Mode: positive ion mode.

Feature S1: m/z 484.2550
strong (>30%): 124.112 [C8H14N+] 324.217 [C18H30NO4+] 484.256 [C24H38NO9+ (precursor)]
medium (5-30%): 93.071 125.116 322.202 [C18H28NO4+] 325.220
Annotation: Likely formula C24H37NO9 ([M+H]+, ion C24H38NO9+). This scan alone may not settle the call. Eluted at 224 s.

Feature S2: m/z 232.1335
strong (>30%): 91.054 [C7H7+] 93.071 [C7H9+] 105.034 [C7H5O+ benzoyl] 110.097 [C7H12N+ (*C1CC2CCC(C1)N2)] 232.133 [C14H18NO2+ (precursor)]
medium (5-30%): 95.051 106.039 111.097
Annotation: Likely [(1R,5S)-8-azabicyclo[3.2.1]octan-3-yl] benzoate, O=C(OC1CC2CCC(C1)N2)c1ccccc1 (C14H17NO2, [M+H]+). Eluted at 225 s.
Candidates for C14H17NO2 [M+H]+, with the chance of each: 0.70 [(1R,5S)-8-azabicyclo[3.2.1]octan-3-yl] benzoate, O=C(OC1CC2CCC(C1)N2)c1ccccc1 | 0.30 not listed

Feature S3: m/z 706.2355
strong (>30%): 287.055 [C15H11O6+] 420.186 [C18H30NO10+] 706.234 [C33H40NO16+ (precursor)]
medium (5-30%): 84.082 144.102 [C7H14NO2+] 270.132 288.058 288.144 [C13H22NO6+] 402.175 421.193
weak (<5%): 574.190
Annotation: Likely formula C33H39NO16 ([M+H]+, ion C33H40NO16+). Eluted at 228 s.

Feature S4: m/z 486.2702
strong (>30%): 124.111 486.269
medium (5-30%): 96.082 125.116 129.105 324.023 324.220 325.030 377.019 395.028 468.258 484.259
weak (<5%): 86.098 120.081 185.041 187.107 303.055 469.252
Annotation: Ion formula probably C24H40NO9+. This scan alone may not settle the call. Eluted at 229 s.

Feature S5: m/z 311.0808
strong (>30%): 108.045 [C6H6NO+] 156.011 [C6H6NO2S+ (*S(=O)(=O)c1ccc(N)cc1)] 156.077 [C6H10N3O2+ (*Nc1cc(OC)nc(OC)n1)]
medium (5-30%): 92.050 [C6H6N+ (*c1ccc(N)cc1)] 154.061 [C6H8N3O2+ (*Nc1cc(OC)nc(OC)n1)] 155.069 173.058 218.022 230.081 245.103 [C12H13N4O2+ (loss of H2O2S)] 311.081 [C12H15N4O4S+ (precursor)]
weak (<5%): 141.052 157.077 [C10H9N2+]
Annotation: Likely Sulfadimethoxine, COc1cc(NS(=O)(=O)c2ccc(N)cc2)nc(OC)n1 (C12H14N4O4S, [M+H]+). Eluted at 264 s.
Candidates for C12H14N4O4S [M+H]+, with the chance of each: 0.79 Sulfadimethoxine, COc1cc(NS(=O)(=O)c2ccc(N)cc2)nc(OC)n1 | 0.09 sulphamoprine, COc1cc(OC)nc(NS(=O)(=O)c2ccc(N)cc2)n1 | 0.05 Sulfadoxine, COc1ncnc(NS(=O)(=O)c2ccc(N)cc2)c1OC | 0.07 not listed

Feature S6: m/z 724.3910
strong (>30%): 124.112 [C8H14N+] 458.327 [C28H44NO4+] 724.391 [C37H58NO13+ (precursor)]
medium (5-30%): 125.115 459.330 460.341 476.342
weak (<5%): 96.082 [C6H10N+]
Annotation: Ion formula probably C37H58NO13+. Eluted at 265 s.

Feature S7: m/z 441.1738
strong (>30%): 397.183 [C18H30NaO8+ (loss of CO2)] 441.174 [C19H30NaO10+ (precursor)]
medium (5-30%): 124.111 142.124 144.103 203.052 271.040 355.172 398.184 439.233
weak (<5%): 84.080 185.044 [C8H9O5+] 193.120 [C10H18NaO2+] 219.019 220.107 266.116 289.051 356.181 397.126
Annotation: Likely formula C19H30O10 ([M+Na]+, ion C19H30NaO10+). This scan alone may not settle the call. Eluted at 266 s.

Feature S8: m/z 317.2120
strong (>30%): 105.035 [C7H5O+] 133.102 [C10H13+] 149.060 [C9H9O2+]
medium (5-30%): 91.054 [C7H7+] 93.071 [C7H9+] 95.087 105.070 [C8H9+] 107.085 [C8H11+] 117.070 [C9H9+] 119.087 121.065 [C8H9O+] 131.085 [C10H11+] 135.079 135.117 [C10H15+] 143.085 [C11H11+] 145.100 147.079 147.116 [C11H15+] 149.131 157.105 159.084 159.116 [C12H15+] 161.096 [C11H13O+] 171.116 [C13H15+] 185.133 [C14H17+] 187.147 189.164 [C14H21+] 299.201 [C20H27O2+ (loss of H2O)]
Annotation: Ion formula probably C20H29O3+. Eluted at 268 s.

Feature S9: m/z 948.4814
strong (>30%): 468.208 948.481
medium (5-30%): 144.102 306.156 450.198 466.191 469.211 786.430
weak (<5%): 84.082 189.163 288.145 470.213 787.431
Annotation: By mass alone: 144.102 C7H14NO2+, 84.082 C5H10N+. Formula: undetermined. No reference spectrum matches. Eluted at 269 s.

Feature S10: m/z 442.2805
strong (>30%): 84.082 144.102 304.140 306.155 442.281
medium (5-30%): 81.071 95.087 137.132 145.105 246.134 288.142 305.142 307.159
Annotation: By mass alone: 144.102 C7H14NO2+. Formula candidates: C23H40NO7+ (42% of fragment height). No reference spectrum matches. Eluted at 272 s.

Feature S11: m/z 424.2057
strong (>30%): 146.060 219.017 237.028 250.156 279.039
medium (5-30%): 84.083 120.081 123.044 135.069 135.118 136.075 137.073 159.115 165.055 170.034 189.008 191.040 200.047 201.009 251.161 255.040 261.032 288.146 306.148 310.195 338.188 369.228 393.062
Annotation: By mass alone: 123.044 C7H7O2+, 120.081 C8H10N+. Commonly read as 120.081 (phenylalanine immonium), though other structures fit. Formula: undetermined. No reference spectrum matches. Eluted at 276 s.

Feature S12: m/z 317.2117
strong (>30%): 105.035 [C7H5O+] 149.060 [C9H9O2+]
medium (5-30%): 91.055 [C7H7+] 93.071 [C7H9+] 105.070 [C8H9+] 107.086 [C8H11+] 119.086 [C9H11+] 121.068 121.103 131.084 133.102 [C10H13+] 135.117 [C10H15+] 145.099 147.118 [C11H15+] 150.063 159.115 161.097 [C11H13O+] 177.009 187.148 [C14H19+] 189.162
weak (<5%): 81.072 117.070 [C9H9+] 129.070 [C10H9+] 134.107 149.136 157.096 199.147 299.200
Annotation: Ion formula probably C20H29O3+. Eluted at 278 s.

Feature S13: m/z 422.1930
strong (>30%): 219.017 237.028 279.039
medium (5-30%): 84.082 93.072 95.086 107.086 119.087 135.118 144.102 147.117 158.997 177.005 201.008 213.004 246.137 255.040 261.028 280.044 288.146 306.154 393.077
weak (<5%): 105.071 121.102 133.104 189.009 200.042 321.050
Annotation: By mass alone: 147.117 C11H15+, 135.118 C10H15+, 107.086 C8H11+, 95.086 C7H11+. Formula: undetermined. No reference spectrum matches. Eluted at 278 s.

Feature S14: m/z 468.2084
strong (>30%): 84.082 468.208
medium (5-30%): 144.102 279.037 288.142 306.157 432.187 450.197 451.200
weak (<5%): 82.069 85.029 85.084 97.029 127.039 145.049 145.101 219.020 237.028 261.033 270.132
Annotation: Mass differences fit H2O to 450.197, 2 H2O to 432.187, C6H10O5 to 306.157, C12H20O10 to 144.102. By mass alone: 145.101 C11H13+, 97.029 C5H5O2+, 85.029 C4H5O2+. Formula: undetermined. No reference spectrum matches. Eluted at 279 s.

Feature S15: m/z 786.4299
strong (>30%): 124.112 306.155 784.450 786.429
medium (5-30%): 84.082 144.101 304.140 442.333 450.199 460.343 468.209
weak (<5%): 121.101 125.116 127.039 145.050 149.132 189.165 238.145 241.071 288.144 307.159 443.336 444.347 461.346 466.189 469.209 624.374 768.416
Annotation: By mass alone: 149.132 C11H17+, 127.039 C6H7O3+, 124.112 C8H14N+, 121.101 C9H13+, 84.082 C5H10N+. Commonly read as 84.082 (lysine or pipecolate immonium), though other structures fit. Formula: undetermined. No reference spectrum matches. Eluted at 280 s.

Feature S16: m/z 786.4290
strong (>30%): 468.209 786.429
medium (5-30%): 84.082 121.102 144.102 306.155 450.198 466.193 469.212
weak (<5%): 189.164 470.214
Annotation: By mass alone: 144.102 C7H14NO2+, 121.102 C9H13+. Formula: undetermined. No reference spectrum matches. Eluted at 282 s.

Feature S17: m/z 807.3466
strong (>30%): 490.198 [C27H28N3O6+] 613.266 614.270 775.319 [C40H47N4O12+ (loss of CH4O)] 776.323
medium (5-30%): 166.087 [C9H12NO2+] 204.066 [C11H10NO3+] 325.119 [C18H17N2O4+] 337.119 [C19H17N2O4+] 357.145 [C19H21N2O5+] 448.188 [C25H26N3O5+] 449.193 [C22H29N2O8+] 450.202 [C25H28N3O5+] 460.187 [C26H26N3O5+] 487.171 [C24H27N2O9+] 491.203 492.212 [C24H32N2O9+•] 522.225 [C28H32N3O7+] 523.229 [C25H35N2O10+] 612.256 [C31H38N3O10+] 645.293 [C35H41N4O8+] 646.295 652.251 [C33H38N3O11+] 653.257 [C33H39N3O11+•] 654.263 684.277 [C34H42N3O12+] 685.281 807.346 [C41H51N4O13+ (precursor)]
Annotation: [M+H]+ of C41H50N4O13; a weak lead is C=CC1=C(C)C(Cc2[nH]c(C3c4[nH]c(Cc5[nH]c(C=O)c(C)c5CCOC5OC(CO)C(O)C(O)C5O)c(C)c4C(=O)C3C(=O)OC)c(CCC(=O)O)c2C)NC1=O or something close to it. Eluted at 284 s.
Candidates for C41H50N4O13 [M+H]+, with the chance of each: 0.62 C=CC1=C(C)C(Cc2[nH]c(C3c4[nH]c(Cc5[nH]c(C=O)c(C)c5CCOC5OC(CO)C(O)C(O)C5O)c(C)c4C(=O)C3C(=O)OC)c(CCC(=O)O)c2C)NC1=O | 0.38 not listed

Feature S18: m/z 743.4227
strong (>30%): 85.029 [C4H5O2+] 129.056 133.104 147.066 [C6H11O4+] 161.132 [C12H17+] 175.146 207.066 [C11H11O4+] 269.226 270.229 271.242 [C20H31+] 287.238 [C20H31O+] 415.282
medium (5-30%): 71.051 111.045 [C6H7O2+] 121.101 [C9H13+] 135.117 [C10H15+] 145.102 [C11H13+] 147.116 149.132 159.117 [C12H15+] 199.149 [C15H19+] 201.164 [C15H21+] 213.165 [C16H21+] 227.178 239.094 275.111 397.276 417.299 [C26H41O4+]
Annotation: Likely formula C38H62O14 ([M+H]+, ion C38H63O14+). Eluted at 284 s.

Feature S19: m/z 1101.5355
strong (>30%): 129.055 [C6H9O3+] 147.065 [C6H11O4+] 271.242 [C20H31+] 309.118 [C12H21O9+]
medium (5-30%): 85.029 [C4H5O2+] 127.039 [C6H7O3+] 145.050 [C6H9O4+] 148.069 149.133 [C11H17+] 161.132 [C12H17+] 163.060 [C6H11O5+] 163.148 [C12H19+] 177.164 [C13H21+] 215.180 [C16H23+] 255.087 [C12H15O6+] 272.246 273.097 [C12H17O7+] 310.122 325.113 [C12H21O10+] 417.301 [C26H41O4+] 471.172 [C18H31O14+]
weak (<5%): 109.102 [C8H13+] 111.044 [C6H7O2+] 135.117 [C10H15+] 175.148 [C13H19+] 201.164 [C15H21+] 237.076 [C12H13O5+] 289.252 [C20H33O+]
Annotation: [M+H]+ of C50H84O26; a weak lead is C=CC(C)(CCC=C(C)CCC=C(C)CCC=C(C)COC1OC(COC2OC(C)C(O)C(O)C2O)C(O)C(O)C1OC1OC(CO)C(O)C(O)C1O)OC1OC(CO)C(OC2OC(CO)C(O)C(O)C2O)C(O)C1O or something close to it. Eluted at 286 s.
Candidates for C50H84O26 [M+H]+, with the chance of each: 0.20 C=CC(C)(CCC=C(C)CCC=C(C)CCC=C(C)COC1OC(COC2OC(C)C(O)C(O)C2O)C(O)C(O)C1OC1OC(CO)C(O)C(O)C1O)OC1OC(CO)C(O)C(O)C1OC1OC(CO)C(O)C(O)C1O | 0.17 Capsianoside III, C=CC(C)(CCC=C(C)CCC=C(C)CCC=C(C)COC1OC(CO)C(O)C(O)C1OC1OC(COC2OC(C)C(O)C(O)C2O)C(O)C(O)C1O)OC1OC(CO)C(O)C(O)C1OC1OC(CO)C(O)C(O)C1O | 0.05 C=CC(C)(CCC=C(C)CCC=C(C)CCC=C(C)COC1OC(COC2OC(C)C(O)C(O)C2O)C(O)C(O)C1OC1OC(CO)C(O)C(O)C1O)OC1OC(CO)C(OC2OC(CO)C(O)C(O)C2O)C(O)C1O | 0.04 C=CC(C)(CCC=C(C)CCC=C(C)C(O)CC=C(C)COC1OC(COC2OC(C)C(O)C(O)C2O)C(OC2OC(C)C(O)C(O)C2O)C(O)C1O)OC1OC(CO)C(O)C(O)C1OC1OC(CO)C(O)C(O)C1O | 0.54 not listed

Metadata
Source given for the study: food metagenome
Acquired on: maXis
Study design: Untargeted metabolomics survey of many fruits, vegetables and herbs as part of the Global FoodOmics project. Each food item is extracted with ethanol and profiled by LC-MS/MS, with solvent blanks between samples.
Preparation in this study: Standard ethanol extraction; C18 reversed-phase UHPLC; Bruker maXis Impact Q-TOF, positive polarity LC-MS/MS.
Method: C18 RP-UHPLC, positive mode LC-MS/MS, Bruker maXis Impact
Material: mini orange bell pepper
Extract: ethanol
Dataset: GFOP - Food - Plate2 fruit vegetable
